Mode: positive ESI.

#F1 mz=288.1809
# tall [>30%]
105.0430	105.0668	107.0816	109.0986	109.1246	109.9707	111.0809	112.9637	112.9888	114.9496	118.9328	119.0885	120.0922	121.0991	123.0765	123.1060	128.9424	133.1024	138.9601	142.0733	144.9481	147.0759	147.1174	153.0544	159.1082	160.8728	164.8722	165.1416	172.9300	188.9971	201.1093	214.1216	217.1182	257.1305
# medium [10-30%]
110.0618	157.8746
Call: Fragments with one fitting formula: 111.0809 C7H11O+, 107.0816 C3H11N2O2+. Retention time: 884 s.

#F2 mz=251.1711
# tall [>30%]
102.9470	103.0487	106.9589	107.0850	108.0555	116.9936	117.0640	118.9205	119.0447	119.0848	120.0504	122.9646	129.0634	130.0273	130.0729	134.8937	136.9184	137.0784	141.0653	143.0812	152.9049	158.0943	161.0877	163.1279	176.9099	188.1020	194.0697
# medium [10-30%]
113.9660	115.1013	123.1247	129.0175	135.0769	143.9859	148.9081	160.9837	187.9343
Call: Fragments with one fitting formula: 143.0812 C6H11N2O2+. Retention time: 901 s.

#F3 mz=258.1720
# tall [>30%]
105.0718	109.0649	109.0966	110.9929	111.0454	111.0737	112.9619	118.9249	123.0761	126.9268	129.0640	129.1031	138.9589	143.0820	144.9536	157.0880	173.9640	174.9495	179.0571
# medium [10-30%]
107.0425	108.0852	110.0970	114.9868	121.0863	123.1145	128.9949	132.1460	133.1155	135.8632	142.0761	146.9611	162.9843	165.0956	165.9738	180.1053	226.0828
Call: Fragments with one fitting formula: 121.0863 C5H13O3+, 109.0649 C7H9O+. Retention time: 904 s.

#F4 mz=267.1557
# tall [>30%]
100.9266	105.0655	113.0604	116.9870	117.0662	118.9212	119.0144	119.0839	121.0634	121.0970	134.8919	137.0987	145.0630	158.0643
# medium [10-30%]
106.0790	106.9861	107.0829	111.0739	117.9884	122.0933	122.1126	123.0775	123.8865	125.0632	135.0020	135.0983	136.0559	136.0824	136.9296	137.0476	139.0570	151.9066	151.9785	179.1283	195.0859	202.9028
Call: Neutral losses: C6H10O4 to 121.0970. Fragments with one fitting formula: 121.0970 C4H13N2O2+, 117.0662 C4H9N2O2+, 105.0655 C3H9N2O2+. Retention time: 906 s.

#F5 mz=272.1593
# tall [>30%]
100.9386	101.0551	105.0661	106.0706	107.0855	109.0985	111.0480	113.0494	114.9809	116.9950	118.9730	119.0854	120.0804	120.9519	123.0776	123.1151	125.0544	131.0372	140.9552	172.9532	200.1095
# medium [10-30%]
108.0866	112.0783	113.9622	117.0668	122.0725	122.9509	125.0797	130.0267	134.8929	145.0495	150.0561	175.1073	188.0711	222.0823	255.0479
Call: Fragments with one fitting formula: 145.0495 C6H9O4+, 107.0855 C8H11+, 105.0661 C3H9N2O2+. Retention time: 913 s.

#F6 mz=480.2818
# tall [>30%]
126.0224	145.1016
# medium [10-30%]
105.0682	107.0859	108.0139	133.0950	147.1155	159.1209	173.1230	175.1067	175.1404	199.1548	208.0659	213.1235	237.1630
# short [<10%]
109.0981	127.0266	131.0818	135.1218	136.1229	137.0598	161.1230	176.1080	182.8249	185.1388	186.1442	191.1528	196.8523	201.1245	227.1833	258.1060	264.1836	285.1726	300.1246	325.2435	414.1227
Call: Fragments with one fitting formula: 145.1016 C11H13+, 137.0598 C8H9O2+, 131.0818 C5H11N2O2+, 107.0859 C8H11+. Retention time: 915 s.

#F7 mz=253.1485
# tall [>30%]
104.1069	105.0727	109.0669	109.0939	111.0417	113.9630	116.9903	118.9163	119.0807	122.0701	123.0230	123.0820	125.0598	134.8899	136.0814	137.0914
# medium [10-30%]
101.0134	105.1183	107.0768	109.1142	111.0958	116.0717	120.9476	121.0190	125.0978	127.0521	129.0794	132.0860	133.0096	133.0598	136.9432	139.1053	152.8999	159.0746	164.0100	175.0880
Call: No annotation. Retention time: 917 s.

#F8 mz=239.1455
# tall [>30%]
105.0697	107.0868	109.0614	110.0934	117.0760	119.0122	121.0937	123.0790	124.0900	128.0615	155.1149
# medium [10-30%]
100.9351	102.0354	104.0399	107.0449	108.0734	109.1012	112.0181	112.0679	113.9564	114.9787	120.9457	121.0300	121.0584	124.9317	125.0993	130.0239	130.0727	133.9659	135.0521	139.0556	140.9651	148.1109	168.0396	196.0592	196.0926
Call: Fragments with one fitting formula: 109.1012 C8H13+, 105.0697 C8H9+. Retention time: 920 s.

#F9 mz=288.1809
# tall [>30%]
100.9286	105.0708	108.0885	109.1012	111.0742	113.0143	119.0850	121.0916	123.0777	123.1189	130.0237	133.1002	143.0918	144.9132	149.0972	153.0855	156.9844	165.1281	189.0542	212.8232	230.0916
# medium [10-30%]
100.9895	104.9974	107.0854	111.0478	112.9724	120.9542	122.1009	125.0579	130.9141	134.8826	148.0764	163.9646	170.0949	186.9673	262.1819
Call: Ion formula probably C14H26NO5+. Much of the strong signal is not assigned to this ion. Retention time: 921 s.

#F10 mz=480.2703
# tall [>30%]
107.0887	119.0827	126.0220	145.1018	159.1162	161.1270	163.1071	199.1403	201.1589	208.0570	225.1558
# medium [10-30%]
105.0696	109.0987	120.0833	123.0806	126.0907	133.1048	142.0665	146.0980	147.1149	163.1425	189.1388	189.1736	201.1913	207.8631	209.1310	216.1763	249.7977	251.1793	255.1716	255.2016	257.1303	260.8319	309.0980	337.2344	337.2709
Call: Fragments with one fitting formula: 105.0696 C8H9+. Retention time: 925 s.

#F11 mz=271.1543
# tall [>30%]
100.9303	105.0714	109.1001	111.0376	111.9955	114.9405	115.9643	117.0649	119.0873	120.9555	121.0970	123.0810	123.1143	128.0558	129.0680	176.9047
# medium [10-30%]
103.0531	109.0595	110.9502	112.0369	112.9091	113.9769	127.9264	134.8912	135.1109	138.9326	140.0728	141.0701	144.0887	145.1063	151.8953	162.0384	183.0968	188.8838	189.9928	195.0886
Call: Fragments with one fitting formula: 121.0970 C4H13N2O2+. Retention time: 943 s.

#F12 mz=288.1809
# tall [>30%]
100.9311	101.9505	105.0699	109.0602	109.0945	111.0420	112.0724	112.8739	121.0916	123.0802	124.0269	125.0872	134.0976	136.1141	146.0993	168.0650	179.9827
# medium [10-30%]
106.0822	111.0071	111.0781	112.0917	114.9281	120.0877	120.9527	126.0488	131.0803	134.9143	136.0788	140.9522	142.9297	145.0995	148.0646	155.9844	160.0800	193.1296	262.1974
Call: Ion formula probably C14H26NO5+. A better scan would help confirm this. Much of the strong signal is not assigned to this ion. Retention time: 948 s.

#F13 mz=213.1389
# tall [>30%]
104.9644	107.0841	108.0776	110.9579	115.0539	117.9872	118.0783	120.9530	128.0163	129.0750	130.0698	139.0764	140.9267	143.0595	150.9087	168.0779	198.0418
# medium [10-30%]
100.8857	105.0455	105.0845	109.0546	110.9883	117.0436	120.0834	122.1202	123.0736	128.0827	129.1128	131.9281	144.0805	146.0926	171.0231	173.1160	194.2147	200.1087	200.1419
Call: Fragments with one fitting formula: 144.0805 C10H10N+, 115.0539 C9H7+. Retention time: 954 s.

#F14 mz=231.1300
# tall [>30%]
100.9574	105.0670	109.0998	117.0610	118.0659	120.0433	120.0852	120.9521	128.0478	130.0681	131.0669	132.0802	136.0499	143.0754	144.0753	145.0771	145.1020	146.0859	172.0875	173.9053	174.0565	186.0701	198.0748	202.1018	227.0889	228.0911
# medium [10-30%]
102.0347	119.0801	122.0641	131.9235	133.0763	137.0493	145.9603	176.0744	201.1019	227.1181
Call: Not annotated. Retention time: 960 s.

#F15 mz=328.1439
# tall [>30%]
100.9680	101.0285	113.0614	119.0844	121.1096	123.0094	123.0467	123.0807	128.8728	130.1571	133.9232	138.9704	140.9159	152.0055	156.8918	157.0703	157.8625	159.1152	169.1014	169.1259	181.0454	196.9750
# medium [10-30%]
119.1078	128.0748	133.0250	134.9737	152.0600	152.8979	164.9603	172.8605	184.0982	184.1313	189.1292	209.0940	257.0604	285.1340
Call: Fragments with one fitting formula: 169.1014 C13H13+. Retention time: 961 s.

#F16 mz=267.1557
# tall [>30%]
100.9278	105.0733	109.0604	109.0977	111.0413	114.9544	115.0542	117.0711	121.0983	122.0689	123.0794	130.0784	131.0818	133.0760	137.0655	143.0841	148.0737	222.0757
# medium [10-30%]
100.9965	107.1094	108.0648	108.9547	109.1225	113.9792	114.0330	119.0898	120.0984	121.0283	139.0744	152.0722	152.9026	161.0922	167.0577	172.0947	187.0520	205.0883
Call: Neutral losses: C6H10O4 to 121.0983. Fragments with one fitting formula: 161.0922 C6H13N2O3+, 131.0818 C5H11N2O2+. Retention time: 963 s.

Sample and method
Listed for the study as a whole: rat, mouse
Instrument: 6530 QTOF/MS
Preparation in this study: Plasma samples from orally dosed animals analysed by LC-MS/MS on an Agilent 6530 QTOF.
Material: plasma
Time: 4 h
Study: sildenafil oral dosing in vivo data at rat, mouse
